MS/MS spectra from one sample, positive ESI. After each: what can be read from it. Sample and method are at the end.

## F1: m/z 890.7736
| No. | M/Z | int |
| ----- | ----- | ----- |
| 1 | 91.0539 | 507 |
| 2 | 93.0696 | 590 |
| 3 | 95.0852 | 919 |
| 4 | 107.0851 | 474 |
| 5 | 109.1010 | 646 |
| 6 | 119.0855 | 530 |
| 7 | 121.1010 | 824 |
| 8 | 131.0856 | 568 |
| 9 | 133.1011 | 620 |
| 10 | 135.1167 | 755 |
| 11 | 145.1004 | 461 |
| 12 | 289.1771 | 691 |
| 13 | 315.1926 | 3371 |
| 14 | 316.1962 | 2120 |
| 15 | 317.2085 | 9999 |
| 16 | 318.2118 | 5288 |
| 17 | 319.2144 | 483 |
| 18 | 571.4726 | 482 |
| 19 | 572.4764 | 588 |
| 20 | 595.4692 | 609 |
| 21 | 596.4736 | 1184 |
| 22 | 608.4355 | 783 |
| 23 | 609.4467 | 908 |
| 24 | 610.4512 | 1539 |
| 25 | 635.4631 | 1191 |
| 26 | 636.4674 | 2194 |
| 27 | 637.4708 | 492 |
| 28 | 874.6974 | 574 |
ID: Best ion formula, uncertain: C55H104NO7+. RT = 25.7 min

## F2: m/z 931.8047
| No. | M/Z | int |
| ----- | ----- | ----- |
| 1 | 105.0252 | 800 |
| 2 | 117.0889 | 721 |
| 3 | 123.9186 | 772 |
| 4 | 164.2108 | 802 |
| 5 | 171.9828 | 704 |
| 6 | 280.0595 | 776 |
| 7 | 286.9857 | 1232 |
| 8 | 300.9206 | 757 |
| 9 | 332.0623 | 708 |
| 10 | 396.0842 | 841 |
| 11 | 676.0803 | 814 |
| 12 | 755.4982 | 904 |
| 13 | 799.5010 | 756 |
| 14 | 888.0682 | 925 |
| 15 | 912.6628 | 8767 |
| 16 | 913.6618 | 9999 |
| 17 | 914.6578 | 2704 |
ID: Best ion formula, uncertain: C57H107N2O7+. Another ion of the same compound would help confirm this. RT = 25.7 min

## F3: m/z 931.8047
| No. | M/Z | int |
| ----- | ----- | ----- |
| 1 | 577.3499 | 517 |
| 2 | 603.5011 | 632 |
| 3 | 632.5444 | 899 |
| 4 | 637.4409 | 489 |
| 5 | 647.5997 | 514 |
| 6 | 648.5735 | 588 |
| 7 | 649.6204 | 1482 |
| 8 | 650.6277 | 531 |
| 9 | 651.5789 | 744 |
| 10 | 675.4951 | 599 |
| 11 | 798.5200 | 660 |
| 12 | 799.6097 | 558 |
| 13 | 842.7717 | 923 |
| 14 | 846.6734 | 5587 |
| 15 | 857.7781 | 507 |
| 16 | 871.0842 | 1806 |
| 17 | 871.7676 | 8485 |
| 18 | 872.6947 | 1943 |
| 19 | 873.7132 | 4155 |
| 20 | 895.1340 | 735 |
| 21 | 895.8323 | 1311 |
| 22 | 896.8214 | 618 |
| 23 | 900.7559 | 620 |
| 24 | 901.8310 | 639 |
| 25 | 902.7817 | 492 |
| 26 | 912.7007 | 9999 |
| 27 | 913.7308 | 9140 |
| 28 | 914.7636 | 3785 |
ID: Best ion formula, uncertain: C57H107N2O7+. Another ion of the same compound would help confirm this. RT = 25.7 min

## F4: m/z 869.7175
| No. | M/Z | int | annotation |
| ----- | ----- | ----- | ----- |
| 1 | 293.2089 | 2472 | C16H30NaO3+ |
| 2 | 294.2120 | 314 |  |
| 3 | 319.2243 | 140 | C18H32NaO3+ |
| 4 | 565.4821 | 179 | C35H65O5+ |
| 5 | 577.5193 | 293 | C37H69O4+ |
| 6 | 578.5228 | 83 |  |
| 7 | 587.4646 | 2070 |  |
| 8 | 588.4680 | 641 |  |
| 9 | 591.4993 | 95 |  |
| 10 | 599.5009 | 207 |  |
| 11 | 613.4805 | 1356 | C37H66NaO5+ |
| 12 | 614.4838 | 437 |  |
| 13 | 869.7211 | 9999 | C53H98NaO7+ (precursor) |
ID: Best ion formula, uncertain: C53H98NaO7+. RT = 25.8 min

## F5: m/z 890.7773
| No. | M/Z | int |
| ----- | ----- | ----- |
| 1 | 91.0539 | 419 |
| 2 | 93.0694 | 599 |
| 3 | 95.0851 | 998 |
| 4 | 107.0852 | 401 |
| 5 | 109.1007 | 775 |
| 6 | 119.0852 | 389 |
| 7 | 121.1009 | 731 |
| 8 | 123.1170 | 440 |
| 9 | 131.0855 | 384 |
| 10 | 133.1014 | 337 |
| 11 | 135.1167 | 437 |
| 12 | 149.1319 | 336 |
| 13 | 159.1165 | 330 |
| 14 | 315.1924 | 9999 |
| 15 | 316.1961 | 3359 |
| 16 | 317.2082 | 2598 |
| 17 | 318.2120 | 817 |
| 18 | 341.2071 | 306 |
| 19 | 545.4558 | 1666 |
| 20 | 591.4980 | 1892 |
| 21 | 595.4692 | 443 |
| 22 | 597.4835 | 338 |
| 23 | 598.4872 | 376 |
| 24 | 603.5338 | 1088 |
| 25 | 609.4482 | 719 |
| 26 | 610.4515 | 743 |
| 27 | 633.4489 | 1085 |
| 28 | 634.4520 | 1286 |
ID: Best ion formula, uncertain: C55H104NO7+. RT = 25.8 min

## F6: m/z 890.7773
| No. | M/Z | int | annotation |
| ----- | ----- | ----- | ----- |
| 1 | 315.1865 | 394 |  |
| 2 | 545.4521 | 2187 |  |
| 3 | 577.5267 | 560 |  |
| 4 | 591.4998 | 9999 | C37H67O5+ |
| 5 | 603.5271 | 2561 |  |
| 6 | 617.5123 | 1028 | C39H69O5+ |
| 7 | 873.6771 | 2414 |  |
ID: Best ion formula, uncertain: C55H104NO7+. RT = 25.8 min

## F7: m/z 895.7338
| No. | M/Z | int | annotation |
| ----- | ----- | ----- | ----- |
| 1 | 293.2087 | 2259 | C16H30NaO3+ |
| 2 | 294.2119 | 283 |  |
| 3 | 319.2243 | 417 | C18H32NaO3+ |
| 4 | 591.4992 | 257 | C37H67O5+ |
| 5 | 592.5016 | 95 |  |
| 6 | 603.5350 | 255 | C39H71O4+ |
| 7 | 613.4802 | 3156 |  |
| 8 | 614.4836 | 1059 |  |
| 9 | 625.5161 | 234 |  |
| 10 | 639.4965 | 355 | C39H68NaO5+ |
| 11 | 640.4998 | 134 |  |
| 12 | 895.7362 | 9999 | C55H100NaO7+ (precursor) |
ID: Best ion formula, uncertain: C55H100NaO7+. RT = 25.8 min

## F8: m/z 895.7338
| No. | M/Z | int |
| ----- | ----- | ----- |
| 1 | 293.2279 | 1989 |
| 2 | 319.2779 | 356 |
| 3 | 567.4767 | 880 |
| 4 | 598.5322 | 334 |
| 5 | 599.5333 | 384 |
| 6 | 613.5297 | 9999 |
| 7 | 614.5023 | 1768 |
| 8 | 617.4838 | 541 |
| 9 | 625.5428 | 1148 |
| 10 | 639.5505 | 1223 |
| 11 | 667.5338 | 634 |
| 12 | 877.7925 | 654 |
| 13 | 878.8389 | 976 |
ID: The ion is C55H100NaO7+. This scan alone may not settle the call. RT = 25.8 min

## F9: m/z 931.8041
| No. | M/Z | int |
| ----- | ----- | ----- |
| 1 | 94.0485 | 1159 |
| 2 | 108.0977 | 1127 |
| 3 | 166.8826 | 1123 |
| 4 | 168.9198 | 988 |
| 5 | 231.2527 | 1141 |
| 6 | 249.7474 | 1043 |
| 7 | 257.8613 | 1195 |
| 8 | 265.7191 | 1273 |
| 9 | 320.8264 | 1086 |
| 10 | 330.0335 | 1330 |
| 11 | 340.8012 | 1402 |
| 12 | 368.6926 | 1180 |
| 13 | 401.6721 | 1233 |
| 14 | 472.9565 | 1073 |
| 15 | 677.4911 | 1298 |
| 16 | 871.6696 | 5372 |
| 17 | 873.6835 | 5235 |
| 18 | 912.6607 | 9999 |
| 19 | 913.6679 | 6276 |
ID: Best ion formula, uncertain: C57H107N2O7+. Another ion of the same compound would help confirm this. RT = 25.9 min

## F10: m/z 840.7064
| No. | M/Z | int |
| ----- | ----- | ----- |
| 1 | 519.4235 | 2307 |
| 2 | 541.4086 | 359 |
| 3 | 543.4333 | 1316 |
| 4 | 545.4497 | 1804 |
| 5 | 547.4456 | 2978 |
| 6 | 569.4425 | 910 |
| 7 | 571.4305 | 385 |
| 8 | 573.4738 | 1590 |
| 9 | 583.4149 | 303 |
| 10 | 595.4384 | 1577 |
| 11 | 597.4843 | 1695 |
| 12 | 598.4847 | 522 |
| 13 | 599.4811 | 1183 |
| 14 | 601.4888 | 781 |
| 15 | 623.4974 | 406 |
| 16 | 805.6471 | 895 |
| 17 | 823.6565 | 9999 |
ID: Best ion formula, uncertain: C53H94NO6+. Much of the strong signal is not assigned to this ion. RT = 25.9 min

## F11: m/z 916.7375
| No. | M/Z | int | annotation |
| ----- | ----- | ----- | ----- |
| 1 | 311.2093 | 954 |  |
| 2 | 315.1857 | 521 |  |
| 3 | 317.2141 | 378 |  |
| 4 | 571.4850 | 9999 | C41H63O+ |
| 5 | 573.4800 | 809 |  |
| 6 | 595.4854 | 1780 | C43H63O+ |
| 7 | 597.4819 | 2524 |  |
| 8 | 603.5507 | 356 |  |
| 9 | 615.5236 | 326 |  |
| 10 | 617.5164 | 852 |  |
| 11 | 619.4999 | 873 |  |
| 12 | 621.4841 | 1839 | C41H65O4+ |
| 13 | 623.5305 | 644 |  |
| 14 | 645.4858 | 1565 | C43H65O4+ |
| 15 | 647.5195 | 511 |  |
| 16 | 881.7655 | 574 |  |
| 17 | 899.7272 | 7167 |  |
ID: Best ion formula, uncertain: C59H98NO6+. RT = 25.9 min

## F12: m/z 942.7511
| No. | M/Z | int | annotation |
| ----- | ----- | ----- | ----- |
| 1 | 595.5113 | 305 |  |
| 2 | 597.5312 | 9999 |  |
| 3 | 599.5306 | 649 |  |
| 4 | 621.5253 | 556 |  |
| 5 | 623.5493 | 482 |  |
| 6 | 645.5296 | 1228 | C40H71NO5+• |
| 7 | 647.5250 | 1659 | C40H71O6+ |
| 8 | 907.8275 | 353 |  |
| 9 | 925.8350 | 4440 |  |
ID: Best ion formula, uncertain: C61H100NO6+. Confidence 0.68. RT = 26.0 min

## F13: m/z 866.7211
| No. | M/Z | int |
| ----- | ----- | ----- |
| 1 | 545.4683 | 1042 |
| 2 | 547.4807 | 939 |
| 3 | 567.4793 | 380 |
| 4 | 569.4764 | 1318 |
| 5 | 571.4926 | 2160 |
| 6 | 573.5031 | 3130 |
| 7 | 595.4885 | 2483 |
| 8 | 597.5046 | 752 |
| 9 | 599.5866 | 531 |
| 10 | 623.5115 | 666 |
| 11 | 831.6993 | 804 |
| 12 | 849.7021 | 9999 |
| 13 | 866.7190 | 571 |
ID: Best ion formula, uncertain: C55H96NO6+. RT = 26.0 min

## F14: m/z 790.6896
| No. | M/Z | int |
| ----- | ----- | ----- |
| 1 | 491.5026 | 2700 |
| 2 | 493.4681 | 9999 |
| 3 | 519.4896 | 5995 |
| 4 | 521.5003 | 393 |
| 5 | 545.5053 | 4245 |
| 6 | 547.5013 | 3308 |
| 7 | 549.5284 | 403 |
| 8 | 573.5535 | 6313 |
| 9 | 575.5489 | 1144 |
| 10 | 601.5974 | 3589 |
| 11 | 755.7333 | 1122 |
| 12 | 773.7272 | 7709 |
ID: The ion is C49H92NO6+. This scan alone may not settle the call. RT = 26.0 min

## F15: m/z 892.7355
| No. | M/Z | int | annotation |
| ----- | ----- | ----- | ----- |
| 1 | 571.5308 | 1311 |  |
| 2 | 573.5424 | 1022 | C35H73O5+ |
| 3 | 593.5294 | 757 | C41H69O2+ |
| 4 | 595.5146 | 2235 |  |
| 5 | 597.5435 | 3781 | C37H73O5+ |
| 6 | 599.5373 | 2593 | C40H71O3+ |
| 7 | 621.5334 | 564 |  |
| 8 | 857.7529 | 806 |  |
| 9 | 875.7656 | 9999 |  |
ID: Best ion formula, uncertain: C57H98NO6+. Confidence 0.64. RT = 26.0 min

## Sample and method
Sample origin: Homo sapiens
MS platform: LTQ Velos ETD
Clinical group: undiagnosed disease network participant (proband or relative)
Method: LC-MS/MS lipidomics positive mode
Material: blood plasma
Title: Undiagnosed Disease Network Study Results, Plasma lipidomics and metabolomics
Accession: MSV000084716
